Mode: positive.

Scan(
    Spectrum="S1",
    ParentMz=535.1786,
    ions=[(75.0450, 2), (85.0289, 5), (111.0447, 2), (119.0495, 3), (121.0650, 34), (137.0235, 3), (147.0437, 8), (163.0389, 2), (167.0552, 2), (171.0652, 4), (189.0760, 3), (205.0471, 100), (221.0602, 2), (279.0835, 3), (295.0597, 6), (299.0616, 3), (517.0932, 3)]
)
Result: Small ions: 121.0650 C8H9O+, 85.0289 C4H5O2+. No formula scored well. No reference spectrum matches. CE 27.5.

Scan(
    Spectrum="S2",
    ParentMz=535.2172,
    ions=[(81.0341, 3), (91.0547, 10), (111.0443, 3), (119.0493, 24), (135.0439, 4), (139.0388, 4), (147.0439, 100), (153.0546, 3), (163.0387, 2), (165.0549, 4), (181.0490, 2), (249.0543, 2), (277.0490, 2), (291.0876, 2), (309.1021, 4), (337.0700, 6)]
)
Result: Likely formula C27H34O11 ([M+H]+, ion C27H35O11+). (p = 0.89). CE 27.5.
Chance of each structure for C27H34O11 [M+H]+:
- O=C(O)CC1CCC(=O)C1CC=CCCOC1OC(COC(=O)C=Cc2ccc(O)cc2)C(O)C(O)C1O (in silico) 0.13
- not listed 0.87
Peak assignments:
- 147.0439 C9H7O2+
- 119.0493 C8H7O+
- 91.0547 C7H7+

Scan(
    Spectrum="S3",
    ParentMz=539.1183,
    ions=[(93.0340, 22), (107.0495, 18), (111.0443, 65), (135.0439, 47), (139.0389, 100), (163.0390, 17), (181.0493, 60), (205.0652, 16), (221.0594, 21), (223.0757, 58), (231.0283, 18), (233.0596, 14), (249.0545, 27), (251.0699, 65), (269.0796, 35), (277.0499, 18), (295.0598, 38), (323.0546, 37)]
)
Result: [M+H]+ of C27H22O12; probably O=C(O)C=Cc1ccc(O)c2c1C(C(=O)OC(Cc1ccc(O)c(O)c1)C(=O)O)C(c1ccc(O)c(O)c1)O2 or a near isomer. (p = 0.75). CE 27.5.
Chance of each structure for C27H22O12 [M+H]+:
- O=C(O)C=Cc1ccc(O)c2c1C(C(=O)OC(Cc1ccc(O)c(O)c1)C(=O)O)C(c1ccc(O)c(O)c1)O2 0.14
- Lithospermic acid, O=C(C=Cc1ccc(O)c2c1C(C(=O)O)C(c1ccc(O)c(O)c1)O2)OC(Cc1ccc(O)c(O)c1)C(=O)O 0.07
- O=C(OC(Cc1ccc(O)c(O)c1)C(=O)O)C1=Cc2cc(O)c(O)cc2C(c2ccc(O)c(O)c2)C1C(=O)O 0.05
- not listed 0.74
Peak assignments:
- 323.0546 C18H11O6+
- 295.0598 C17H11O5+
- 277.0499 C17H9O4+
- 251.0699 C16H11O3+
- 249.0545 C16H9O3+
- 233.0596 C16H9O2+
- 231.0283 C12H7O5+
- 223.0757 C15H11O2+
- 221.0594 C15H9O2+
- 205.0652 C15H9O+
- 181.0493 C9H9O4+
- 163.0390 C9H7O3+
- 139.0389 C7H7O3+
- 135.0439 C8H7O2+
- 111.0443 C6H7O2+
- 107.0495 C7H7O+
- 93.0340 C6H5O+

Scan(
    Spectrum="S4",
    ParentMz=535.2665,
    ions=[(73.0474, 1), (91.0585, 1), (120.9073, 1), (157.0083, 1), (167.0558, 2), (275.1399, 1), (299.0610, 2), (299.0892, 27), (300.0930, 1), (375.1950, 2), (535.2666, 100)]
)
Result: Best ion formula, uncertain: C30H40NaO7+. (p = 0.78). CE 27.5.
Peak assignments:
- 535.2666 C30H40NaO7+ precursor
- 375.1950 C25H27O3+
- 299.0892 C15H16NaO5+
- 167.0558 C5H11O6+

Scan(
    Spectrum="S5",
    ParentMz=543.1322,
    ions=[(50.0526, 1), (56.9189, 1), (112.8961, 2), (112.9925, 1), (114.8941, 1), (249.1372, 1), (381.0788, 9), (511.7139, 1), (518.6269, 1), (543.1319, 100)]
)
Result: Precursor loses C6H10O5 to 381.0788. Tentative formulas, best first: C26H22F3N4O4S+ 0.09. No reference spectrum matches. CE 27.5.

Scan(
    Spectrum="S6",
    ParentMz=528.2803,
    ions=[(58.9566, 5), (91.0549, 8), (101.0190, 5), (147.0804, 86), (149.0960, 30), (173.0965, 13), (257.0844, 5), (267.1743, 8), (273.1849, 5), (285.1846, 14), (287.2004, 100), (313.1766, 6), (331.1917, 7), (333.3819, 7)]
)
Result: Likely formula C26H38O10 ([M+NH4]+, ion C26H42NO10+). (p = 0.77). CE 27.5.
Peak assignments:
- 331.1917 C20H27O4+
- 287.2004 C19H27O2+
- 285.1846 C19H25O2+
- 273.1849 C18H25O2+
- 267.1743 C19H23O+
- 173.0965 C12H13O+
- 149.0960 C10H13O+
- 147.0804 C10H11O+
- 91.0549 C7H7+

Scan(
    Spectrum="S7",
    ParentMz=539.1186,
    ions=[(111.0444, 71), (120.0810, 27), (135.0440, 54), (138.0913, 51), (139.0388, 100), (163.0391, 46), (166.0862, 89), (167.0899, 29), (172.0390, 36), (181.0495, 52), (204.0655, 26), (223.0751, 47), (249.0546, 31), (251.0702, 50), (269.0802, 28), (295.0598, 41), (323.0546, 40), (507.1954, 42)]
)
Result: Small ions: 139.0388 C7H7O3+, 138.0913 C8H12NO+, 120.0810 C8H10N+, 111.0444 C6H7O2+. No formula scored well. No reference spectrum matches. CE 27.5.

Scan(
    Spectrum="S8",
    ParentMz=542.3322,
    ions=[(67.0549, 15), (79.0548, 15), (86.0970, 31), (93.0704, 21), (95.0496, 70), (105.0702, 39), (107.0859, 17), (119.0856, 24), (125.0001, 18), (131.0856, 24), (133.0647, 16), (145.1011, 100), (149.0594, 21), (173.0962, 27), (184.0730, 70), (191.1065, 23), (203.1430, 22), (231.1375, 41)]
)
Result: Small ions: 145.1011 C11H13+, 131.0856 C10H11+, 119.0856 C9H11+, 107.0859 C8H11+, 105.0702 C8H9+, 95.0496 C6H7O+, 93.0704 C7H9+, 86.0970 C5H12N+, 79.0548 C6H7+. No formula scored well. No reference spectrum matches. CE 27.5.

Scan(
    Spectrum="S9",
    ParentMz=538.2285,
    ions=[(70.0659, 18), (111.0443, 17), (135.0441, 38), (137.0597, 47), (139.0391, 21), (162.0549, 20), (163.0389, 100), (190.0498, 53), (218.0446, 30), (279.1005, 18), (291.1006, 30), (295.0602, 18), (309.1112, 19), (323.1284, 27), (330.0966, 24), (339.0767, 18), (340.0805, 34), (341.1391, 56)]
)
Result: Best ion formula, uncertain: C26H36NO11+. (p = 0.84). CE 27.5.
Peak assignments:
- 341.1391 C20H21O5+
- 340.0805 C15H16O9+•
- 330.0966 C17H16NO6+
- 295.0602 C17H11O5+
- 218.0446 C11H8NO4+
- 190.0498 C10H8NO3+
- 163.0389 C9H7O3+
- 162.0549 C9H8NO2+
- 139.0391 C7H7O3+
- 137.0597 C8H9O2+
- 135.0441 C8H7O2+
- 111.0443 C6H7O2+

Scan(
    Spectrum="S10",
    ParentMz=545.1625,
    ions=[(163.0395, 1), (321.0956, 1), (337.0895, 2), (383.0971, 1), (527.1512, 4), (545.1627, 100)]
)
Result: Likely formula C25H30O12 ([M+Na]+, ion C25H30NaO12+). CE 27.5.

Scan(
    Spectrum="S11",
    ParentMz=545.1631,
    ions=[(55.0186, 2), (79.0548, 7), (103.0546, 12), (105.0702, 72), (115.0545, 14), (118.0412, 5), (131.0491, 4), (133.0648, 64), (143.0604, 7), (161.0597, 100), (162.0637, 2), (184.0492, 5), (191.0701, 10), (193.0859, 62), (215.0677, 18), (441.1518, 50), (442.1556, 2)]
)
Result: Best ion formula, uncertain: C25H30NaO12+. (p = 0.69). CE 27.5.
Peak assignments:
- 441.1518 C22H26NaO8+
- 215.0677 C11H12NaO3+
- 193.0859 C11H13O3+
- 191.0701 C11H11O3+
- 161.0597 C10H9O2+
- 133.0648 C9H9O+
- 131.0491 C9H7O+
- 115.0545 C9H7+
- 105.0702 C8H9+
- 103.0546 C8H7+
- 79.0548 C6H7+

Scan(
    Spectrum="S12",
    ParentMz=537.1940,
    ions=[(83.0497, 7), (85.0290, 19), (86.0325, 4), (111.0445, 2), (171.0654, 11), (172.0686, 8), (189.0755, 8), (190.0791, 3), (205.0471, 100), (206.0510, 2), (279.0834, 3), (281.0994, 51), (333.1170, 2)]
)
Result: Small ions: 171.0654 C8H11O4+, 85.0290 C4H5O2+, 83.0497 C5H7O+. No formula scored well. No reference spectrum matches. CE 27.5.

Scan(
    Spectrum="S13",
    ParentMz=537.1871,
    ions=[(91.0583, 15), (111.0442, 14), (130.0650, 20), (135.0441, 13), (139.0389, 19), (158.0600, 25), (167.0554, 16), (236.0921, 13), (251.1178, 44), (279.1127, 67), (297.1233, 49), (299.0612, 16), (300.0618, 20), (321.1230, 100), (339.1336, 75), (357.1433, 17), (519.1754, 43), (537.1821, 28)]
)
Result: Likely formula C28H28N2O9 ([M+H]+, ion C28H29N2O9+). (p = 0.77). CE 27.5.
Peak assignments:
- 537.1821 C28H29N2O9+ precursor
- 519.1754 C28H27N2O8+ (loss of H2O)
- 357.1433 C16H23NO8+•
- 339.1336 C19H19N2O4+
- 321.1230 C19H17N2O3+
- 297.1233 C17H17N2O3+
- 279.1127 C17H15N2O2+
- 251.1178 C16H15N2O+
- 236.0921 C12H14NO4+
- 167.0554 C5H11O6+
- 158.0600 C10H8NO+
- 139.0389 C7H7O3+
- 135.0441 C8H7O2+
- 130.0650 C9H8N+
- 111.0442 C6H7O2+

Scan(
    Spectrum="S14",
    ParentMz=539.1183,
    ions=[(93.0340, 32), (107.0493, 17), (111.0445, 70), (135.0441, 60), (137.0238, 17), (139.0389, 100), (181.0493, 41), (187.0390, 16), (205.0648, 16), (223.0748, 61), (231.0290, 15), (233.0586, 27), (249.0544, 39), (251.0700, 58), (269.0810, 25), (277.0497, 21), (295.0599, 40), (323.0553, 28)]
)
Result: [M+H]+ of C27H22O12; probably O=C(O)C=Cc1ccc(O)c2c1C(C(=O)OC(Cc1ccc(O)c(O)c1)C(=O)O)C(c1ccc(O)c(O)c1)O2 or a near isomer. (p = 0.75). CE 27.5.
Chance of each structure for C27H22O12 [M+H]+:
- O=C(O)C=Cc1ccc(O)c2c1C(C(=O)OC(Cc1ccc(O)c(O)c1)C(=O)O)C(c1ccc(O)c(O)c1)O2 0.14
- Lithospermic acid, O=C(C=Cc1ccc(O)c2c1C(C(=O)O)C(c1ccc(O)c(O)c1)O2)OC(Cc1ccc(O)c(O)c1)C(=O)O 0.07
- O=C(OC(Cc1ccc(O)c(O)c1)C(=O)O)C1=Cc2cc(O)c(O)cc2C(c2ccc(O)c(O)c2)C1C(=O)O 0.05
- not listed 0.74
Peak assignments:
- 323.0553 C18H11O6+
- 295.0599 C17H11O5+
- 277.0497 C17H9O4+
- 269.0810 C16H13O4+
- 251.0700 C16H11O3+
- 249.0544 C16H9O3+
- 231.0290 C12H7O5+
- 223.0748 C15H11O2+
- 205.0648 C15H9O+
- 187.0390 C11H7O3+
- 181.0493 C9H9O4+
- 139.0389 C7H7O3+
- 137.0238 C7H5O3+
- 135.0441 C8H7O2+
- 111.0445 C6H7O2+
- 107.0493 C7H7O+
- 93.0340 C6H5O+

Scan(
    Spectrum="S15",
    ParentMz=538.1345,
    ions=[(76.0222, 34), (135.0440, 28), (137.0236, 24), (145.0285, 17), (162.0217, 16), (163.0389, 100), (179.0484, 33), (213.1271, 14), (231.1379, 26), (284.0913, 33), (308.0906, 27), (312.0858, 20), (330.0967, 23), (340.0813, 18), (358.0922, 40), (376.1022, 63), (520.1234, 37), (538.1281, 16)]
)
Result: Likely formula C27H23NO11 ([M+H]+, ion C27H24NO11+). (p = 0.79). CE 27.5.
Peak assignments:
- 520.1234 C27H22NO10+ (loss of H2O)
- 376.1022 C18H18NO8+
- 358.0922 C18H16NO7+
- 340.0813 C18H14NO6+
- 330.0967 C17H16NO6+
- 284.0913 C16H14NO4+
- 213.1271 C15H17O+
- 179.0484 C13H7O+
- 163.0389 C9H7O3+
- 145.0285 C9H5O2+
- 137.0236 C7H5O3+
- 135.0440 C8H7O2+

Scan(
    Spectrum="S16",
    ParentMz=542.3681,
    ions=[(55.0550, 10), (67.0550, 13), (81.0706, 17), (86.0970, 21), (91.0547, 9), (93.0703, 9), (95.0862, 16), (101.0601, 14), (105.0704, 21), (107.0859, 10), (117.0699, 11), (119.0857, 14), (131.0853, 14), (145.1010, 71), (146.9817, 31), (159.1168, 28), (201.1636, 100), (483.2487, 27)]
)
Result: Small ions: 159.1168 C12H15+, 145.1010 C11H13+, 131.0853 C10H11+, 119.0857 C9H11+, 117.0699 C9H9+, 107.0859 C8H11+, 105.0704 C8H9+, 101.0601 C5H9O2+, 95.0862 C7H11+, 93.0703 C7H9+, 91.0547 C7H7+, 86.0970 C5H12N+. No formula scored well. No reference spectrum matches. CE 27.5.

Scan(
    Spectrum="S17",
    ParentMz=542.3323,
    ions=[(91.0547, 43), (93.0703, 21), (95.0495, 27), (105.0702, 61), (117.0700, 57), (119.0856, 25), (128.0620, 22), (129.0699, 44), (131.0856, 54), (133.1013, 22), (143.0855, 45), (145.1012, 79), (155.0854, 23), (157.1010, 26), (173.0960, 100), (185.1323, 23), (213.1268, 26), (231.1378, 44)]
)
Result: Likely formula C28H44O9 ([M+NH4]+, ion C28H48NO9+). (p = 0.87). CE 27.5.
Peak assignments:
- 231.1378 C15H19O2+
- 213.1268 C15H17O+
- 185.1323 C14H17+
- 173.0960 C12H13O+
- 157.1010 C12H13+
- 155.0854 C12H11+
- 145.1012 C11H13+
- 143.0855 C11H11+
- 133.1013 C10H13+
- 131.0856 C10H11+
- 129.0699 C10H9+
- 128.0620 C10H8+•
- 119.0856 C9H11+
- 117.0700 C9H9+
- 105.0702 C8H9+
- 95.0495 C6H7O+
- 93.0703 C7H9+
- 91.0547 C7H7+

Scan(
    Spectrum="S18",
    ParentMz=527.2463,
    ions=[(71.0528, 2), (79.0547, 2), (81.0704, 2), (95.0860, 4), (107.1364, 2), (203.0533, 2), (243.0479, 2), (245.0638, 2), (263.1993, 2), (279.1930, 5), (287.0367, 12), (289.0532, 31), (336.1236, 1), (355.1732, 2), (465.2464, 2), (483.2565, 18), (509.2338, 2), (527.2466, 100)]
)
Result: Likely formula C24H40O11 ([M+Na]+, ion C24H40NaO11+). (p = 0.85). CE 27.5.
Peak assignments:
- 527.2466 C24H40NaO11+ precursor
- 483.2565 C23H40NaO9+ (loss of CO2)
- 465.2464 C23H38NaO8+ (loss of CH2O3)
- 355.1732 C16H28NaO7+
- 289.0532 C9H14NaO9+
- 279.1930 C15H28NaO3+
- 263.1993 C15H28NaO2+
- 245.0638 C8H14NaO7+
- 243.0479 C8H12NaO7+
- 203.0533 C6H12NaO6+
- 95.0860 C7H11+
- 81.0704 C6H9+
- 79.0547 C6H7+

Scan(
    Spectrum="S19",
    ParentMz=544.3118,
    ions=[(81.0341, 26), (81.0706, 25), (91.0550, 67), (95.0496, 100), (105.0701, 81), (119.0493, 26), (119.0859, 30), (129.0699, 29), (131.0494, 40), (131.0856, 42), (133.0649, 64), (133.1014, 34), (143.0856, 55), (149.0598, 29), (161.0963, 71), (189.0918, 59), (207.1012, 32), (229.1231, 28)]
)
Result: Best ion formula, uncertain: C27H46NO10+. (p = 0.61). CE 27.5.
Peak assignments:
- 229.1231 C15H17O2+
- 207.1012 C12H15O3+
- 189.0918 C12H13O2+
- 161.0963 C11H13O+
- 149.0598 C9H9O2+
- 143.0856 C11H11+
- 133.1014 C10H13+
- 133.0649 C9H9O+
- 131.0856 C10H11+
- 131.0494 C9H7O+
- 129.0699 C10H9+
- 119.0859 C9H11+
- 119.0493 C8H7O+
- 105.0701 C8H9+
- 95.0496 C6H7O+
- 91.0550 C7H7+
- 81.0706 C6H9+
- 81.0341 C5H5O+

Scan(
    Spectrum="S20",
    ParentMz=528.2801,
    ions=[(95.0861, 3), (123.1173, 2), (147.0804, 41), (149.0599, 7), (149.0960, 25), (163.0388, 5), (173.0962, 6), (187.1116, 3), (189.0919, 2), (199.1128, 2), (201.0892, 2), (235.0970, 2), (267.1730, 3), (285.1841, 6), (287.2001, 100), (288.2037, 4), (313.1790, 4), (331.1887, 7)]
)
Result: Likely formula C26H38O10 ([M+NH4]+, ion C26H42NO10+). (p = 0.77). CE 27.5.
Peak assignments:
- 287.2001 C19H27O2+
- 173.0962 C12H13O+
- 163.0388 C9H7O3+
- 149.0960 C10H13O+
- 149.0599 C9H9O2+
- 147.0804 C10H11O+

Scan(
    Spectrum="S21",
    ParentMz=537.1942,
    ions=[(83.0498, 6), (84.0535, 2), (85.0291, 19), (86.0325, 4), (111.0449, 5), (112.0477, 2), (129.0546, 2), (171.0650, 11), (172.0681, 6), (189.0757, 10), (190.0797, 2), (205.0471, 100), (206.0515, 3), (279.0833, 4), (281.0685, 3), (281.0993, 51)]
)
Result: Small ions: 85.0291 C4H5O2+, 83.0498 C5H7O+. No formula scored well. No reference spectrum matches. CE 27.5.

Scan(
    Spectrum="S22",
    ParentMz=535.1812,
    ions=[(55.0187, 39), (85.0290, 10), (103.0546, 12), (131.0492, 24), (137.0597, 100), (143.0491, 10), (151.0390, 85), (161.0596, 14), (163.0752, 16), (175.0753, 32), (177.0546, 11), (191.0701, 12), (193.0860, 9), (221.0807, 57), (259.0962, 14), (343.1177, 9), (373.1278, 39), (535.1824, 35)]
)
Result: Tentatively COc1cc(C2OCC3(O)C(c4ccc(OC5OC(CO)C(O)C(O)C5O)c(OC)c4)OCC23O)ccc1O or a related isomer (C26H32O13, [M+H-H2O]+). (p = 0.69). CE 27.5.
Peak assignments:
- 535.1824 C26H31O12+ precursor
- 373.1278 C20H21O7+
- 343.1177 C19H19O6+
- 259.0962 C15H15O4+
- 221.0807 C12H13O4+
- 193.0860 C11H13O3+
- 191.0701 C11H11O3+
- 177.0546 C10H9O3+
- 175.0753 C11H11O2+
- 163.0752 C10H11O2+
- 161.0596 C10H9O2+
- 151.0390 C8H7O3+
- 143.0491 C10H7O+
- 137.0597 C8H9O2+
- 131.0492 C9H7O+
- 103.0546 C8H7+
- 85.0290 C4H5O2+
- 55.0187 C3H3O+

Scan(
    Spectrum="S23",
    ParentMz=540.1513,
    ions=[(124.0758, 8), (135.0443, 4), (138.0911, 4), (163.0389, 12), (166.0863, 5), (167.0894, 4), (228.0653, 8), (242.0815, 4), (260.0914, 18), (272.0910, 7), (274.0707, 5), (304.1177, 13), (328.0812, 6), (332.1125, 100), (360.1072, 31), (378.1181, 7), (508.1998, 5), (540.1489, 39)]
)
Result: Small ions: 124.0758 C7H10NO+. Tentative formulas, best first: C27H26NO11+ 0.21. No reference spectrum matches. CE 27.5.

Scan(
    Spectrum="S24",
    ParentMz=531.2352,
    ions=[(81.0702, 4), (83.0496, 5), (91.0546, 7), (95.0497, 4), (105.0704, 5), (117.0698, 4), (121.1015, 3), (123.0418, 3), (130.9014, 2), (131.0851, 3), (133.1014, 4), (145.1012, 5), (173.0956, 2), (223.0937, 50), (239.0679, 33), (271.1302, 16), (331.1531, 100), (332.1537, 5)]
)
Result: Small ions: 91.0546 C7H7+. Tentative formulas, best first: C30H36NaO7+ 0.46. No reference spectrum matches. CE 27.5.

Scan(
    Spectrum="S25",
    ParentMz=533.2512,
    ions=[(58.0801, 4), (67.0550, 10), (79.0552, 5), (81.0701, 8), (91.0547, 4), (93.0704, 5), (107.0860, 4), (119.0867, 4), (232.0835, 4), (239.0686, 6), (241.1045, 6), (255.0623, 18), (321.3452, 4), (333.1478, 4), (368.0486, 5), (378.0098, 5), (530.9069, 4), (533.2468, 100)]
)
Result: Small ions: 107.0860 C8H11+, 93.0704 C7H9+, 91.0547 C7H7+, 81.0701 C6H9+. No formula scored well. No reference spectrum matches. CE 27.5.
